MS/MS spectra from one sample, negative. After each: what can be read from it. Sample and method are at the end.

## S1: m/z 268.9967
MAJOR (over 25%): 129.0198 [C5H5O4- loss of C2H4O5S] / 189.0406 [C7H9O6- loss of SO3]
MINOR (up to 25%): 73.0302 / 87.0079 / 96.9616 / 99.0089 [C4H3O3- loss of C3H6O6S] / 102.0341 / 113.9993 / 174.0155
Likely formula C7H10O9S ([M-H]-, ion C7H9O9S-). Elutes at 4.0 min. Collision energy 30.
Structure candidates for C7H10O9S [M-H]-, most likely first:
- COC1=C(OS(=O)(=O)O)C(=O)OC1C(O)CO (in silico) 13%
- COC1=C(OS(=O)(=O)O)C(C(O)CO)OC1=O (in silico) 8%
- none of these 79%

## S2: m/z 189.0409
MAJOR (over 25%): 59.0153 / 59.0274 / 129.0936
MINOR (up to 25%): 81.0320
The ion is C7H9O6-. A better scan would help confirm this. Much of the strong signal is not assigned to this ion. Elutes at 4.0 min. Collision energy 30.

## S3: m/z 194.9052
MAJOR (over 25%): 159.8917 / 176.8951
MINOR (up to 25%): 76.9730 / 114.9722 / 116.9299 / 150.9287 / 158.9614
Likely inorganic or metal-containing ion. Elutes at 4.0 min. Collision energy 30.

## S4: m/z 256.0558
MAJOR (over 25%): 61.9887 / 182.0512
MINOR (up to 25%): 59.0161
Ion formula probably C9H10N3O6-. Elutes at 4.0 min. Collision energy 30.

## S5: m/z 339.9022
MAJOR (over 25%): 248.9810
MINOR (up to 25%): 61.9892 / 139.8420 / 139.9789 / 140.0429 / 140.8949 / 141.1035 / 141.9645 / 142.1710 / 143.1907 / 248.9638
Likely inorganic or metal-containing ion. A better scan would help confirm this. Elutes at 4.0 min. Collision energy 30.

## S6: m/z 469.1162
MAJOR (over 25%): 145.0246 [C4H5N2O4-] / 231.0320 [C12H8ClN2O-] / 432.9005
MINOR (up to 25%): 59.0140 [C2H3O2-] / 99.0092 [C4H3O3-] / 111.0043 / 129.0195 [C5H5O4-] / 145.0108
Ion formula probably C24H22ClN2O6-. Elutes at 4.0 min. Collision energy 30.

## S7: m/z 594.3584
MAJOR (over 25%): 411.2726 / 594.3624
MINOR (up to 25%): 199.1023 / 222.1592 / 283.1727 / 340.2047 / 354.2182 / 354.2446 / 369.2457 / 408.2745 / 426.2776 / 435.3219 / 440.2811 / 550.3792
Candidate ion formulas, none certain: C31H52N3O6S-, score 0.09. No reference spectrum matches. Elutes at 4.0 min. Collision energy 30.

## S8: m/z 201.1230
MAJOR (over 25%): 59.0143 [C2H3O2- loss of C7H14N2O]
Ion formula probably C9H17N2O3-. A better scan would help confirm this. The spectrum may be mixed. Elutes at 4.1 min. Collision energy 30.

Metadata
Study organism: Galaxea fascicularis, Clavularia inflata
Mass spectrometer: ABI Sciex 6600 TripleTOF
Method: HILIC, negative mode
Treatment: control (27 °C)
Time: 72 h
Material: whole coral holobiont
Sample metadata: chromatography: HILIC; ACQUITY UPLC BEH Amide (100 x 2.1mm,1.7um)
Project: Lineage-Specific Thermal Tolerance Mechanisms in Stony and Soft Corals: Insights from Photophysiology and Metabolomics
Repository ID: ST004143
